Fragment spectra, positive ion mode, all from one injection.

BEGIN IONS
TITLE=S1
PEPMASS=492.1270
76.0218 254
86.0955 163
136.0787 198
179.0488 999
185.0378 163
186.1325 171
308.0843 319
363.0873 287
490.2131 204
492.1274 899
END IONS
Small ions: 86.0955 C5H12N+. No confident formula. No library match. Retention 2.0 min.

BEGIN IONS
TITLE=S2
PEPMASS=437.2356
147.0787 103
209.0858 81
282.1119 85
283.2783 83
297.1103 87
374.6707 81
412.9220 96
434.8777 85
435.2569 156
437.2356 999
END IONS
Best ion formula, uncertain: C18H38NaO10+. This ion alone may not settle the call. Retention 2.1 min.

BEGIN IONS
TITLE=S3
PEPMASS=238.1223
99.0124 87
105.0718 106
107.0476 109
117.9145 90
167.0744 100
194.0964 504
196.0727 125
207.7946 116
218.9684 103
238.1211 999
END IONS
Best ion formula, uncertain: C16H16NO+. Retention 2.1 min.

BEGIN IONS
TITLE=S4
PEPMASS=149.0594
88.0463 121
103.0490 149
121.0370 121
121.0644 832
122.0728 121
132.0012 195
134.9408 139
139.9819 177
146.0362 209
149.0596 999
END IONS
Ion C9H9O2+, likely [M+H]+ of C9H8O2; structure open. Retention 2.2 min.

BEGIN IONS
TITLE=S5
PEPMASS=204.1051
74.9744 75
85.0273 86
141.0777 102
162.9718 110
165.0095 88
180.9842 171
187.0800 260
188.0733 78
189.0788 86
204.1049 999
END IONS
Composition C9H18NO2S+; not identified further. This scan alone may not settle the call. Retention 2.2 min.

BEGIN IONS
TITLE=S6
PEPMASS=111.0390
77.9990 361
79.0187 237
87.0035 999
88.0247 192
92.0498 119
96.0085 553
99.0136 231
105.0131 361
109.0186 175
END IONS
No confident formula. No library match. Retention 2.3 min.

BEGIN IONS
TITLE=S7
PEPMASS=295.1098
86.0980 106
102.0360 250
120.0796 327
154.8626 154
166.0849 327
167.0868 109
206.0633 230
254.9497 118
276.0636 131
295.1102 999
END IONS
Composition C14H19N2O3S+; not identified further. This scan alone may not settle the call. Retention 2.3 min.

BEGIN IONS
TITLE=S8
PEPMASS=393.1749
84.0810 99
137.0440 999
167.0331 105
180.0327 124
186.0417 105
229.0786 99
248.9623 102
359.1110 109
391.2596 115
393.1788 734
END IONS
Small ions: 84.0810 C5H10N+. No confident formula. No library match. Retention 2.4 min.

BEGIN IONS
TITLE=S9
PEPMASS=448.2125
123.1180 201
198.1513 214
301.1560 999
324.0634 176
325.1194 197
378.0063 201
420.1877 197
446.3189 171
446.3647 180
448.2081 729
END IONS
No confident formula. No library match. Retention 2.5 min.

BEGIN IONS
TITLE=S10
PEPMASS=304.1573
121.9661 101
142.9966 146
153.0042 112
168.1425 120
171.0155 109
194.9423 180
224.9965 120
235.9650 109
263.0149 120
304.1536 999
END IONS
No confident formula. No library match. Retention 2.6 min.

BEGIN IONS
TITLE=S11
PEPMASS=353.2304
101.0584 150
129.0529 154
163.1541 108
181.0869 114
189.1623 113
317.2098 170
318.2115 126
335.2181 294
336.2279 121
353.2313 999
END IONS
Best ion formula, uncertain: C20H33O5+. Retention 2.6 min.

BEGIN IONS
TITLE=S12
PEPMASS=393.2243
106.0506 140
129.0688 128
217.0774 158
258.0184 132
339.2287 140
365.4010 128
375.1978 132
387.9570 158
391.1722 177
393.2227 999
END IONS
Best ion formula, uncertain: C20H34NaO6+. This scan alone may not settle the call. Retention 2.6 min.

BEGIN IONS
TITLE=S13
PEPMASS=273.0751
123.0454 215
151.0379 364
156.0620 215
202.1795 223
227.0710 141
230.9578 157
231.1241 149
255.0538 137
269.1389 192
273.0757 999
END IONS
Best ion formula, uncertain: C15H13O5+. Much of the strong signal is not assigned to this ion. Retention 2.7 min.

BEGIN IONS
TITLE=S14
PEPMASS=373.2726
95.0843 109 C7H11+
159.1172 128
183.1145 134
195.1340 145
279.0621 120
319.2210 125
355.2321 128
355.2603 999 C24H35O2+
371.2198 276
373.2696 620 C24H37O3+ precursor
END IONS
Best ion formula, uncertain: C24H37O3+. Estimated probability 0.81. Retention 2.8 min.

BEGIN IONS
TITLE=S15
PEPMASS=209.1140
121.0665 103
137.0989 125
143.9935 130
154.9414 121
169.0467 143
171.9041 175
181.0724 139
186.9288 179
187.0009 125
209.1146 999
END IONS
Best ion formula, uncertain: C10H18NaO3+. This ion alone may not settle the call. Much of the strong signal is not assigned to this ion. Retention 3.0 min.

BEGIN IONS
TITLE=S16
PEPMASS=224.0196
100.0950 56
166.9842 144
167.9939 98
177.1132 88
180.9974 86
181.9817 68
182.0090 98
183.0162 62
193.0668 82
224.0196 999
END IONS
Best ion formula, uncertain: C10H10NOS2+. Retention 3.1 min.

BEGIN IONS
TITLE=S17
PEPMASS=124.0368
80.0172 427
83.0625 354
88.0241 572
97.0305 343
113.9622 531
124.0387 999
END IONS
Best ion formula, uncertain: C4H7NNaO2+. This scan alone may not settle the call. Retention 3.4 min.

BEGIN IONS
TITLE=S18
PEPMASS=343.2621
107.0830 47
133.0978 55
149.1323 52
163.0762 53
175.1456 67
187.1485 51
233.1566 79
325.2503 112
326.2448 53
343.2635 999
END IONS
Composition C23H35O2+; not identified further. Retention 3.5 min.

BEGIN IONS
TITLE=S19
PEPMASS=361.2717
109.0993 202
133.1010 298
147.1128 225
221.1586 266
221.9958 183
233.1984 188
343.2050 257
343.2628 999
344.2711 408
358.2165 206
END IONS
Best ion formula, uncertain: C23H37O3+. Much of the strong signal is not assigned to this ion. Retention 3.5 min.

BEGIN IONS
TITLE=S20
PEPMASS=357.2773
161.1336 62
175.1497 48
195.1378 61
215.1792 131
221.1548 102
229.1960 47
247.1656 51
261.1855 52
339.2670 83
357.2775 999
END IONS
Composition C24H37O2+; not identified further. Retention 3.8 min.

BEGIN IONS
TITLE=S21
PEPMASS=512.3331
104.1050 146
125.0035 75
184.0729 638 C5H15NO4P+
185.0767 98
261.0721 104 C7H18O8P+
397.2198 73
431.2428 75
489.2341 85
495.3412 81
512.3331 999 C24H51NO8P+ precursor
END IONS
Best ion formula, uncertain: C24H51NO8P+. Class: Glycerophospholipids. Estimated probability 0.84. Retention 3.9 min.

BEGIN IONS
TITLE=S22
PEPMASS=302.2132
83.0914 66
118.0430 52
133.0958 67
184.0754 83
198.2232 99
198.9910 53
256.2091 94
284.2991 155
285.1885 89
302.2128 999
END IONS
Small ions: 133.0958 C5H13N2O2+. No confident formula. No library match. Retention 4.1 min.

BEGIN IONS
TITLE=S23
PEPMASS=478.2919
124.9984 54 C2H6O4P+
142.0228 73
184.0735 437 C5H15NO4P+
253.0551 62
306.2831 58
337.2722 598 C21H37O3+
338.2778 165
460.2981 76
461.2790 86
478.2925 999 C23H45NO7P+ precursor
END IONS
Best ion formula, uncertain: C23H45NO7P+. Estimated probability 0.83. Retention 4.2 min.

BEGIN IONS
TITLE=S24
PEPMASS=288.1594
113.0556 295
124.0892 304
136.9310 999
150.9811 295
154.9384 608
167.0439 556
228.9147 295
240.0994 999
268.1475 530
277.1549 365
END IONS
Best ion formula, uncertain: C17H22NO3+. This scan alone may not settle the call. Much of the strong signal is not assigned to this ion. Retention 4.3 min.

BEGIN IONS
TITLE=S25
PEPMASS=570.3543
98.9854 77
104.1068 229 C5H14NO+
124.9999 68 C2H6O4P+
155.0084 72
184.0718 999 C5H15NO4P+
185.0713 64
313.2744 549 C22H35N+•
314.2745 107
568.3332 82
570.3547 761 C30H53NO7P+ precursor
END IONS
Ion C30H53NO7P+, likely [M+H]+ of C30H52NO7P; structure open. Class: Glycerophospholipids. Estimated probability 0.90. Retention 4.4 min.

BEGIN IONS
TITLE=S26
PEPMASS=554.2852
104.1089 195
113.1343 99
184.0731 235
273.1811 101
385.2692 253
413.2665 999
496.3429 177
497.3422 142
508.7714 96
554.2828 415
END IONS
Mass differences fit C2H8NO4P to 413.2665. No confident formula. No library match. Retention 4.4 min.

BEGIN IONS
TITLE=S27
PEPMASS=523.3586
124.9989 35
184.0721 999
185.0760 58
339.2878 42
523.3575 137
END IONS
Composition C26H53NO7P+; not identified further. The selected precursor is its M+1 isotope peak. Estimated probability 0.98. Retention 4.5 min.

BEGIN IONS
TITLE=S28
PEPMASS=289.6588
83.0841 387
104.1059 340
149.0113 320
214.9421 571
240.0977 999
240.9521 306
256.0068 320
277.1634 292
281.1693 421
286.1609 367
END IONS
No confident formula. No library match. Retention 4.7 min.

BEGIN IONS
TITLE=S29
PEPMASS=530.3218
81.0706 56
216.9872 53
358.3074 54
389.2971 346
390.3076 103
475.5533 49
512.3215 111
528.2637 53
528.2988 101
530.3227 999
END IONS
A weak lead: LPE 22:4, C27H48NO7P, [M+H]+. Retention 4.8 min.

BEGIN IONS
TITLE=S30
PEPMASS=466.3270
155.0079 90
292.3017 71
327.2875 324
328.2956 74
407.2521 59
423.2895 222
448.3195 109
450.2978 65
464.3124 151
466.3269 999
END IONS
Best ion formula, uncertain: C23H49NO6P+. This scan alone may not settle the call. Retention 4.8 min.

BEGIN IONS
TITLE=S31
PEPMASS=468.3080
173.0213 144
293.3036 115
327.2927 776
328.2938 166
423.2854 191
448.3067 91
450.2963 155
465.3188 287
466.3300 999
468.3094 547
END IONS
Best ion formula, uncertain: C22H47NO7P+. Retention 4.8 min.

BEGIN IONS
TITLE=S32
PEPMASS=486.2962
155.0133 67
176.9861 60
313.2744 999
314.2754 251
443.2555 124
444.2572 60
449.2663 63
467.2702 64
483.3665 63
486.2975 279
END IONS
Best ion formula, uncertain: C23H46NNaO6P+. This ion alone may not settle the call. Estimated probability 0.87. Retention 4.9 min.

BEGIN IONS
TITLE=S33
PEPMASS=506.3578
95.0862 95
104.1066 513 C5H14NO+
124.9980 159
181.0256 83 C5H10O5P+
184.0718 999 C5H15NO4P+
240.1048 75
365.2987 81
367.2826 743
488.3078 95
506.3578 757 C26H53NO6P+ precursor
END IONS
A weak lead: LPC O-18:2, C26H52NO6P, [M+H]+. Estimated probability 0.64. Retention 5.0 min.

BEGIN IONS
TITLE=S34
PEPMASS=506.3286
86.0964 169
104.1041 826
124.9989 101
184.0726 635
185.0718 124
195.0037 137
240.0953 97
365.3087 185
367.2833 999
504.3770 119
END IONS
Mass differences fit C2H8NO4P to 365.3087. Small ions: 86.0964 C5H12N+. No confident formula. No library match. Retention 5.0 min.

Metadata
Organism or sample type: Mus musculus
Instrument: maXis
Dataset: CalTech murine model autism study
